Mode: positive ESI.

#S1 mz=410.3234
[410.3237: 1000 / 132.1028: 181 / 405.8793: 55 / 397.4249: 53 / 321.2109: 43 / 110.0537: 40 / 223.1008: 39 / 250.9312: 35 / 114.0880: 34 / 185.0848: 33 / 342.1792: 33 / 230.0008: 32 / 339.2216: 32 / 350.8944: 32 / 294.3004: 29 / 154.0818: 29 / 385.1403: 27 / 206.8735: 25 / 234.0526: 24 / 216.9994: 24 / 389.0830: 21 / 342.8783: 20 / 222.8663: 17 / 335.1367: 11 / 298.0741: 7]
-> Best ion formula, uncertain: C22H45NNaO4+. A better scan would help confirm this. tR 6.3 min.

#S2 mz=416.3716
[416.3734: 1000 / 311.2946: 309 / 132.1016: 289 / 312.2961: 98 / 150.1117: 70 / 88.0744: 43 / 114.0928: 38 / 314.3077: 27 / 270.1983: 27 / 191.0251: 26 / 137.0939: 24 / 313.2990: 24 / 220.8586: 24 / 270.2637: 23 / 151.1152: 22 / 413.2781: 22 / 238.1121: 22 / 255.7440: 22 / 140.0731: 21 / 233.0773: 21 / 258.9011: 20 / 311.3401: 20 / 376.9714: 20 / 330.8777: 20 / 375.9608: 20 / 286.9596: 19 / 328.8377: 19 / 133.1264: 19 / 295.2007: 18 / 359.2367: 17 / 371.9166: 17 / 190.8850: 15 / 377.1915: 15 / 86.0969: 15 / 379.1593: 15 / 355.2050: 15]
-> [M+H]+ of C24H49NO4; a weak lead is CCCCCCCCCCCCCCCCCC(=O)OCCN(CCO)CCO or something close to it. Class: Fatty Acyls. A better scan would help confirm this. Confidence 0.51. tR 6.9 min.
Peaks: 86.0969 C5H12N+; 88.0744 C4H10NO+; 132.1016 C6H14NO2+; 150.1117 C6H16NO3+; 311.2946 C20H39O2+ (loss of C4H11NO2); 314.3077 C19H40NO2+ (loss of C5H10O2); 416.3734 C24H50NO4+ (precursor)
Ranked candidates for C24H49NO4 [M+H]+: CCCCCCCCCCCCCCCCCC(=O)OCCN(CCO)CCO 0.51; something else 0.49

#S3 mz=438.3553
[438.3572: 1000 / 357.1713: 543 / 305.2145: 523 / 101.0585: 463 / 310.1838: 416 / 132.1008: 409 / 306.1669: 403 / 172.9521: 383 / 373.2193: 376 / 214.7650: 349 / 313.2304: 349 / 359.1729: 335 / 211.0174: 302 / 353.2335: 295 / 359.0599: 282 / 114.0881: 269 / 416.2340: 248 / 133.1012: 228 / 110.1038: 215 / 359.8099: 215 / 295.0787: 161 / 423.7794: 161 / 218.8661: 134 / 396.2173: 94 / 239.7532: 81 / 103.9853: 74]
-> Composition C24H49NNaO4+; not identified further. Another ion of the same compound would help confirm this. Much of the strong signal is not assigned to this ion. tR 7.0 min.

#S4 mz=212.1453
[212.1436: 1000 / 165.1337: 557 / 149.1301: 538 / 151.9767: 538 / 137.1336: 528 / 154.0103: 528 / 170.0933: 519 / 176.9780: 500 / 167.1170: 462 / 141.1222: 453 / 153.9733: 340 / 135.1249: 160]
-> Best ion formula, uncertain: C15H18N+. A better scan would help confirm this. Much of the strong signal is not assigned to this ion. tR 6.7 min.

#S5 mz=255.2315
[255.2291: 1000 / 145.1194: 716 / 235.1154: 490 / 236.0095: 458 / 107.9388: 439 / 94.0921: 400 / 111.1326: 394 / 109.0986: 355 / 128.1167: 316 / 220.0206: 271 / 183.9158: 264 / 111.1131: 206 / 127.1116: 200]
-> Composition C16H31O2+; not identified further. Another ion of the same compound would help confirm this. Much of the strong signal is not assigned to this ion. tR 7.1 min.

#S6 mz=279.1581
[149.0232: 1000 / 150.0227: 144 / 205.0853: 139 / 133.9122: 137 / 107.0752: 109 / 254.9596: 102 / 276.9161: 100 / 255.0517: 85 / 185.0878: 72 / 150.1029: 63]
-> [M+H]+ of C16H22O4; a weak lead is Dibutyl phthalate, CCCCOC(=O)c1ccccc1C(=O)OCCCC or something close to it. Confidence 0.53. tR 6.5 min.
Peaks: 149.0232 C8H5O3+ (loss of C8H18O); 205.0853 C12H13O3+ (loss of C4H10O)
Ranked candidates for C16H22O4 [M+H]+: Dibutyl phthalate, CCCCOC(=O)c1ccccc1C(=O)OCCCC 0.53; Butyl isobutyl phthalate, CCCCOC(=O)c1ccccc1C(=O)OCC(C)C 0.11; Diisobutyl phthalate, CC(C)COC(=O)c1ccccc1C(=O)OCC(C)C 0.05; something else 0.31

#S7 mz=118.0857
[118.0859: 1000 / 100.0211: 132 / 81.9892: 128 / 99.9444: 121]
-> Best ion formula, uncertain: C5H12NO2+. tR 6.7 min.

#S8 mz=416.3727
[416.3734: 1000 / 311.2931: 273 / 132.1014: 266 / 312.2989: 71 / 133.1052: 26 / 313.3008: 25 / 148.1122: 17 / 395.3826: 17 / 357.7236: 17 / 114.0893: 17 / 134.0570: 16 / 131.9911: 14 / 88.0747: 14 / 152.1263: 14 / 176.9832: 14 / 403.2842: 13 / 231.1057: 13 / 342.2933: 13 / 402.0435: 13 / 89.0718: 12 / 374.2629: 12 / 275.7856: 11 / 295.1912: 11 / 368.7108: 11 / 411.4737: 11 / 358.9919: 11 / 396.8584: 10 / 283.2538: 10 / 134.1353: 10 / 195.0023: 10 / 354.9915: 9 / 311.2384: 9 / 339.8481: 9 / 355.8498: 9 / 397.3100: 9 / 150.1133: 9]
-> Small ions: 148.1122 C10H14N+, 88.0747 C4H10NO+. Candidate ion formulas, none certain: C24H50NO4+ (41% of fragment height). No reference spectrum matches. tR 6.9 min.

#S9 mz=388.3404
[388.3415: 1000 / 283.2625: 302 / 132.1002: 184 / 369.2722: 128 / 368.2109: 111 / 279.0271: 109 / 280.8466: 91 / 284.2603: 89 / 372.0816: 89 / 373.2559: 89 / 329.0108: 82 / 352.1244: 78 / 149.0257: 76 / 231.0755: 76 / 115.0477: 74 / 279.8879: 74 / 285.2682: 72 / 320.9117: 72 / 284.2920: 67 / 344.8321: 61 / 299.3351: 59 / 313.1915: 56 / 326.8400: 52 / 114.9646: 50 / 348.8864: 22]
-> Composition C22H46NO4+; not identified further. A better scan would help confirm this. tR 6.3 min.

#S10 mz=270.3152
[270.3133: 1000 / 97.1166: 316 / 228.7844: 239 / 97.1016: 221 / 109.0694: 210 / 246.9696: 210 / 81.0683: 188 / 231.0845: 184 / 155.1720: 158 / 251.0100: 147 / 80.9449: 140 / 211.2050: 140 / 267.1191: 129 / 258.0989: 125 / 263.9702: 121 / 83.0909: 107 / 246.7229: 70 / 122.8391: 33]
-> Best ion formula, uncertain: C18H40N+. A better scan would help confirm this. Much of the strong signal is not assigned to this ion. tR 6.9 min.

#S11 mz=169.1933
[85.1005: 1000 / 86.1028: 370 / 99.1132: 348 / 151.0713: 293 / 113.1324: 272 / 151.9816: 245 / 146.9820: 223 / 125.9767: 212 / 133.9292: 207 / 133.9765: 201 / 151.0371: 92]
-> The ion at 85.1005 would be the monomer if this is a proton-bound dimer. Small ions: 113.1324 C8H17+, 85.1005 C6H13+. Formula: undetermined. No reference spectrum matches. tR 6.7 min.

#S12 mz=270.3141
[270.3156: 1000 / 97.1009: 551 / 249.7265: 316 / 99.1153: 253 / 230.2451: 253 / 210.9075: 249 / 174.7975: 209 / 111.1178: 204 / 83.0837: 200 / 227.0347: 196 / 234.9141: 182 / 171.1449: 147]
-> Best ion formula, uncertain: C18H40N+. A better scan would help confirm this. tR 6.9 min.

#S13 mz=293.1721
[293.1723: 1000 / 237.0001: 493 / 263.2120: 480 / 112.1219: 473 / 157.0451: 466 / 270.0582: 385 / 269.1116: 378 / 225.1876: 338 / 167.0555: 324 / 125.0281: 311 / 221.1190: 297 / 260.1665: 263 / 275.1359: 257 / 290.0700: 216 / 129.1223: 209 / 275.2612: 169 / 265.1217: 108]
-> Best ion formula, uncertain: C15H26NaO4+. Another ion of the same compound would help confirm this. Much of the strong signal is not assigned to this ion. tR 6.4 min.

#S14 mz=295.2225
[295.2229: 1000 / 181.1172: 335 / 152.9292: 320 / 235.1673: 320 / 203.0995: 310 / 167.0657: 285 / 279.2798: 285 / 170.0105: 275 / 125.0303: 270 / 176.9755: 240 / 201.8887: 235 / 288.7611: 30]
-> Best ion formula, uncertain: C16H32NaO3+. Another ion of the same compound would help confirm this. Much of the strong signal is not assigned to this ion. tR 7.1 min.

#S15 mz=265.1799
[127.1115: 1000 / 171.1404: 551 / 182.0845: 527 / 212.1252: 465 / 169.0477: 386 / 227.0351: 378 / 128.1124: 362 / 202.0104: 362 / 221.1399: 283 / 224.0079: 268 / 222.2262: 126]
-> Best ion formula, uncertain: C16H25O3+. A better scan would help confirm this. Much of the strong signal is not assigned to this ion. tR 7.0 min.

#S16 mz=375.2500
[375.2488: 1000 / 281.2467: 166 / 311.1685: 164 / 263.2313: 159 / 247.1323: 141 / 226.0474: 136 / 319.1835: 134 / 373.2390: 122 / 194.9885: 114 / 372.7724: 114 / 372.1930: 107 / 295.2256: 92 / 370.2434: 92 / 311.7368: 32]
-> Best ion formula, uncertain: C21H36NaO4+. Another ion of the same compound would help confirm this. tR 6.8 min.

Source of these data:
Organism listed for the study: Homo sapiens
MS platform: maXis
Study design: Personal beauty products brought in by volunteers were analysed by LC-MS/MS to catalogue ingredients that later appear on skin. The products were sampled before the study (T0) and when volunteers returned to their normal routine (weeks 7-9). Each run is one product from one volunteer.
Material: personal beauty product
Method: UPLC-Q-TOF maXis positive mode
Dataset: Personal Beauty products used during T0 and T7-T9
